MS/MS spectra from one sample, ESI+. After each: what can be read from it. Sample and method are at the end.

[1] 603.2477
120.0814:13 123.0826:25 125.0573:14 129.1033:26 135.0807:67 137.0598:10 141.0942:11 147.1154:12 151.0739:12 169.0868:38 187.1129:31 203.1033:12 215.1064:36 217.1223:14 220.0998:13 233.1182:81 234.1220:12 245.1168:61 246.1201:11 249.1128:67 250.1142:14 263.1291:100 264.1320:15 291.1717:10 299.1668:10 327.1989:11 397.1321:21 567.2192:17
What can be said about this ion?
By mass alone: 129.1033 C6H13N2O+, 120.0814 C8H10N+. Observed at 3.7 min.

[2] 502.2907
120.0808:12[C8H10N+] 127.0393:44[C6H7O3+] 129.1042:11 136.0763:18[C8H10NO+] 137.0599:86[C8H9O2+] 138.0634:16 143.1184:45[C7H15N2O+] 145.0503:22[C6H9O4+] 161.0578:16 171.1140:67[C8H15N2O2+] 173.1292:11[C8H17N2O2+] 175.0757:32[C11H11O2+] 177.0580:20[C13H7N+•] 187.0719:15[C7H11N2O4+] 199.0802:11 201.1250:21[C9H17N2O3+] 233.1519:37 234.1090:10[C8H16N3O5+] 236.1287:100[C13H18NO3+] 251.1084:40[C17H15O2+] 270.1845:10 279.1039:21 280.1070:10 291.1028:16 311.1282:37[C19H19O4+ (C8H21N3O2 lost)] 323.1279:13 500.2762:19 502.2909:50[precursor]
What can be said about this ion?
Likely formula C27H39N3O6 ([M+H]+, ion C27H40N3O6+). Class: Phenols. This scan alone may not settle the call. Estimated probability 0.93. Observed at 3.8 min.
Possible structures for C27H39N3O6 [M+H]+ (probability): COc1cc(CCC(=O)NCCCCNCCCNC(=O)CCc2ccc(O)c(OC)c2)ccc1O (in silico) 0.14; COc1ccc(CCC(=O)NCCCCNCCCNC(=O)CCc2ccc(OC)c(O)c2)cc1O (in silico) 0.03; something else 0.83

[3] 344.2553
72.0818:19[C4H10N+] 86.0972:82[C5H12N+] 87.0995:5 132.0997:6 137.0603:4[C8H9O2+] 175.0757:4[C11H11O2+ (C6H23N3O2 lost)] 185.1651:100[C10H21N2O+ (C7H13NO3 lost)] 186.1675:8 213.1616:14[C11H21N2O2+ (C6H13NO2 lost)] 231.1690:28
Which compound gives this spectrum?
[M+H]+ of C17H33N3O4; a weak lead is Val-Leu-Ile, CCC(C)C(NC(=O)C(CC(C)C)NC(=O)C(N)C(C)C)C(=O)O or something close to it. Class: Polypeptides. Estimated probability 0.51. Observed at 3.8 min.
Possible structures for C17H33N3O4 [M+H]+ (probability): Val-Ile-Ile, CCC(C)C(NC(=O)C(NC(=O)C(N)C(C)C)C(C)CC)C(=O)O 0.06; Val-Ile-Leu, CCC(C)C(NC(=O)C(N)C(C)C)C(=O)NC(CC(C)C)C(=O)O 0.04; Val-Leu-Ile, CCC(C)C(NC(=O)C(CC(C)C)NC(=O)C(N)C(C)C)C(=O)O 0.03; something else 0.87

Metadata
Source given for the study: food metagenome
Mass spectrometer: maXis
Sample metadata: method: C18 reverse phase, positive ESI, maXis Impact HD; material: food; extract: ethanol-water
Data set: GFOP - Food - Plate1-26;28
